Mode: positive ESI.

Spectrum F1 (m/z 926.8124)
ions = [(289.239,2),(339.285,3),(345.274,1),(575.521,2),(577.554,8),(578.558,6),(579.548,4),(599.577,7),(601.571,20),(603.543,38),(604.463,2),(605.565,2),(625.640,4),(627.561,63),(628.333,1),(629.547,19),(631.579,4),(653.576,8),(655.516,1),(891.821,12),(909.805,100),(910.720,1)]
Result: Ion formula probably C59H108NO6+. It comes off at 1656 s.

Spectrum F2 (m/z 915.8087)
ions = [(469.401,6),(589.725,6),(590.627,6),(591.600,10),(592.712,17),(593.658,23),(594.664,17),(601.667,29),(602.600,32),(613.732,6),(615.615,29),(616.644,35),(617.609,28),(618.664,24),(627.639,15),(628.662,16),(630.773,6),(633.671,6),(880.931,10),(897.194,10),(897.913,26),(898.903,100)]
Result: Ion formula probably C57H107N2O6+. Another ion of the same compound would help confirm this. It comes off at 1658 s.

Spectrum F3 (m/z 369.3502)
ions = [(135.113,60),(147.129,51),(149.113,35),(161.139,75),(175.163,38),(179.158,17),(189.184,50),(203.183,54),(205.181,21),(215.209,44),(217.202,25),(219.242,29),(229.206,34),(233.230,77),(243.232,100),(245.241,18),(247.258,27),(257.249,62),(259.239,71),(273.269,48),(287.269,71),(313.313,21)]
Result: Ion formula C27H45+; adduct and structure open. A better scan would help confirm this. Much of the strong signal is not assigned to this ion. It comes off at 1660 s.

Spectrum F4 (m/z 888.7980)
ions = [(563.582,2),(575.621,7),(577.624,2),(587.708,2),(589.631,100,"C41H81O+"),(591.570,52,"C39H75O3+"),(601.630,61,"C42H81O+"),(603.589,38),(615.610,11,"C42H79O2+"),(617.624,2),(629.620,2),(853.855,5),(871.855,42)]
Result: Ion formula probably C56H106NO6+. It comes off at 1661 s.

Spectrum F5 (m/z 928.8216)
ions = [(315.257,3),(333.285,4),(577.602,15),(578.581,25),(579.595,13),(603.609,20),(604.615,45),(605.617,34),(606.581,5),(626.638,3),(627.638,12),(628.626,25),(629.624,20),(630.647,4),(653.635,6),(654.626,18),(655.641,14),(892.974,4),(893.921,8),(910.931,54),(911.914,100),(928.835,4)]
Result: Ion formula C59H108NO6+; adduct and structure open. What was isolated is the M+2 isotope of that ion. It comes off at 1665 s.

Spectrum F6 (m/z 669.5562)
ions = [(95.085,2),(109.101,3),(121.101,1),(123.117,1),(135.117,4),(147.117,5,"C11H15+"),(149.133,3),(161.133,5,"C12H17+"),(175.148,3),(189.164,1),(201.164,1),(203.179,1),(215.180,2),(217.195,1),(243.211,2),(259.242,1),(301.214,100,"C18H30NaO2+"),(302.217,7),(303.229,1),(369.352,14,"C27H45+"),(370.355,2),(669.558,68,"C45H74NaO2+ (precursor)")]
Result: Tentatively the lipid CE 18:3 (C45H74O2, [M+Na]+). Confidence 0.55. It comes off at 1667 s.

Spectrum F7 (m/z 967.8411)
ions = [(591.461,1),(592.491,1),(617.545,1),(618.611,1),(645.684,1),(646.625,2),(667.581,3),(668.603,2),(679.679,2),(680.694,2),(683.409,1),(684.521,1),(685.427,5),(711.389,2),(712.529,1),(882.741,100,"C55H98N2O6+•"),(907.823,8,"C59H107N2O4+ (loss of C2H4O2)"),(909.746,5),(949.814,6),(950.840,17,"C61H110N2O5+•")]
Result: Ion formula probably C61H111N2O6+. Another ion of the same compound would help confirm this. Confidence 0.73. It comes off at 1671 s.

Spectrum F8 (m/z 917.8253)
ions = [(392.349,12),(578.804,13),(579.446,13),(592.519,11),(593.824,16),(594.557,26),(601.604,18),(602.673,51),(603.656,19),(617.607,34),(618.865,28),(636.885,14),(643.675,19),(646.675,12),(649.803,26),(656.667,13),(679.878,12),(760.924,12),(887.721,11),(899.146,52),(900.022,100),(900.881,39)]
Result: Ion formula probably C57H109N2O6+. Another ion of the same compound would help confirm this. It comes off at 1675 s.

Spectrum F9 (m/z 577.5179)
ions = [(121.063,5),(123.105,7),(125.099,3),(135.068,12),(137.097,8,"C9H13O+"),(139.086,2),(149.095,8),(151.117,6),(153.119,2),(163.149,4),(165.137,7),(177.140,3),(179.136,2),(221.211,5),(239.242,43),(247.243,26,"C18H31+"),(265.254,100,"C18H33O+"),(297.312,3),(313.274,23,"C19H37O3+"),(321.288,17),(503.508,12),(521.602,2)]
Result: Ion formula probably C37H69O4+. A better scan would help confirm this. Confidence 0.78. It comes off at 1675 s.

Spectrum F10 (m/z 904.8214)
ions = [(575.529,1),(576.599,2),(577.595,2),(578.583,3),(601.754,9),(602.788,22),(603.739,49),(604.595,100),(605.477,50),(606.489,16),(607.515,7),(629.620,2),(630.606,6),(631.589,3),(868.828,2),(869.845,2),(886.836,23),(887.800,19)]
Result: Ion formula probably C57H108NO6+. What was isolated is the M+2 isotope of that ion. It comes off at 1676 s.

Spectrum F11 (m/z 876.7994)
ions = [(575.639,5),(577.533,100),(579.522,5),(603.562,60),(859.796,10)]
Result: Ion formula probably C55H106NO6+. A better scan would help confirm this. It comes off at 1678 s.

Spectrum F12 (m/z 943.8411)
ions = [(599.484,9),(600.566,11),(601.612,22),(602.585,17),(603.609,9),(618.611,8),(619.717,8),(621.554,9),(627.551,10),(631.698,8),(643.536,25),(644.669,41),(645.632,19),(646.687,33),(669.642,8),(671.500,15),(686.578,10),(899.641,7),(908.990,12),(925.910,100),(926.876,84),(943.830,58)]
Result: Ion formula probably C59H111N2O6+. Another ion of the same compound would help confirm this. It comes off at 1678 s.

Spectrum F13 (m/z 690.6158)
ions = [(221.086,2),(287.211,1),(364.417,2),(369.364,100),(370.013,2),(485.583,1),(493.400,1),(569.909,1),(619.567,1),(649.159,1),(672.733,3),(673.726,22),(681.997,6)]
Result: Ion formula probably C47H80NO2+. A better scan would help confirm this. It comes off at 1685 s.

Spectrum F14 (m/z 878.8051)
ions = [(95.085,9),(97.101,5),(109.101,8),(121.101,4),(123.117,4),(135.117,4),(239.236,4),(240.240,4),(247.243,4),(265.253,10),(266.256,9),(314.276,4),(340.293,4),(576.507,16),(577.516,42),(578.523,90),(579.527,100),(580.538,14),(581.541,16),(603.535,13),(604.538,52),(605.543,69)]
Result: Ion formula probably C55H106NO6+. What was isolated is the M+2 isotope of that ion. It comes off at 1685 s.

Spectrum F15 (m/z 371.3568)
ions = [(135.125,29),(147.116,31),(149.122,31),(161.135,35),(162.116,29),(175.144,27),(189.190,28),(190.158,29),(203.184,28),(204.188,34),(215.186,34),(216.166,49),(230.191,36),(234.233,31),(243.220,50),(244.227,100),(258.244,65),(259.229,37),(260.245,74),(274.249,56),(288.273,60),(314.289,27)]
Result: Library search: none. Formula: undetermined. Low-mass fragments fit 147.116 C11H15+. It comes off at 1691 s.

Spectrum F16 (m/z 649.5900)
ions = [(95.085,12,"C7H11+"),(109.101,10,"C8H13+"),(121.101,6,"C9H13+"),(123.117,7,"C9H15+"),(135.117,8,"C10H15+"),(137.133,5,"C10H17+"),(149.133,8,"C11H17+"),(163.148,5,"C12H19+"),(301.289,6,"C22H37+"),(313.289,6,"C23H37+"),(319.264,13,"C21H35O2+"),(321.279,10,"C21H37O2+"),(327.305,7,"C24H39+"),(329.320,5,"C24H41+"),(333.279,14,"C22H37O2+"),(341.320,7,"C25H41+"),(347.295,9,"C23H39O2+"),(361.310,14,"C24H41O2+"),(373.310,13,"C25H41O2+"),(387.326,9,"C26H43O2+"),(441.373,9,"C30H49O2+"),(649.592,100,"C45H77O2+ (precursor)")]
Result: Tentatively the lipid CE 18:2 (C45H76O2, [M+H]+). Confidence 0.51. It comes off at 1694 s.

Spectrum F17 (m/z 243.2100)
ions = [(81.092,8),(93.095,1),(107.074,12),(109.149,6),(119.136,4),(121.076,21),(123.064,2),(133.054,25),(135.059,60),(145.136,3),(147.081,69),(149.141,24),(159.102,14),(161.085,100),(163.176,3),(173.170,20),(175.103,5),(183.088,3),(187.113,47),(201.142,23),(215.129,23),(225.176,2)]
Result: Ion formula C18H27+; adduct and structure open. A better scan would help confirm this. Much of the strong signal is not assigned to this ion. It comes off at 1696 s.

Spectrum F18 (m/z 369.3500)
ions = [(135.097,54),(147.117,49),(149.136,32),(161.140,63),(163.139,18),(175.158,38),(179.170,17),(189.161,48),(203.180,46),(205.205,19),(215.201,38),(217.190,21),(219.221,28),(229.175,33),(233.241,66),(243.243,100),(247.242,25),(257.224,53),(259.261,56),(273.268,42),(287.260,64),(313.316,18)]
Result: Ion formula probably C27H45+. A better scan would help confirm this. Much of the strong signal is not assigned to this ion. It comes off at 1698 s.

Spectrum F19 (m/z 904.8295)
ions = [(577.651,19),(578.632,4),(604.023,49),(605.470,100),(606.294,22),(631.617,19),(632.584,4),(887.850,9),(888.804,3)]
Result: Ion formula probably C57H110NO6+. Much of the strong signal is not assigned to this ion. It comes off at 1698 s.

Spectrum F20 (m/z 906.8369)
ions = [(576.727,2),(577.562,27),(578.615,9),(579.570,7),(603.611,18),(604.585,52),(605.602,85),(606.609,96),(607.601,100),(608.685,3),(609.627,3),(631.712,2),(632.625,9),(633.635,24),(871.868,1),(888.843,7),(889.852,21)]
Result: Ion formula C57H110NO6+; adduct and structure open. What was isolated is the M+2 isotope of that ion. It comes off at 1702 s.

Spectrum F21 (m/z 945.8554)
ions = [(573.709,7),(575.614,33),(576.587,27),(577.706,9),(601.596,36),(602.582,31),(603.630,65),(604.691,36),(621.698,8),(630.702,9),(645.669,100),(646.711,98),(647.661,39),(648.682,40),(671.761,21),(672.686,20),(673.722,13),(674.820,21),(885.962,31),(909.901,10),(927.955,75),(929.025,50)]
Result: Ion formula probably C59H113N2O6+. Another ion of the same compound would help confirm this. It comes off at 1703 s.

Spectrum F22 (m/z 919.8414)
ions = [(550.503,5),(575.572,4),(577.554,7,"C38H73O3+"),(578.643,7),(591.543,32),(592.542,41),(603.601,20),(604.518,37,"C37H68N2O4+•"),(605.527,6,"C37H69N2O4+"),(606.575,6),(617.606,4),(618.534,6),(619.568,59,"C40H75O4+"),(620.564,100,"C39H74NO4+"),(621.703,6,"C42H89N2+"),(622.624,5),(631.575,23),(632.607,38),(645.625,4),(646.565,12,"C40H74N2O4+•"),(902.131,8),(902.871,19)]
Result: Ion formula probably C57H111N2O6+. Another ion of the same compound would help confirm this. Confidence 0.74. It comes off at 1706 s.

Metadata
Organism: Homo sapiens
Mass spectrometer: LTQ Velos ETD
Clinical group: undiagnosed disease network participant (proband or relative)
Method: LC-MS/MS lipidomics positive mode
Material: blood plasma
Study: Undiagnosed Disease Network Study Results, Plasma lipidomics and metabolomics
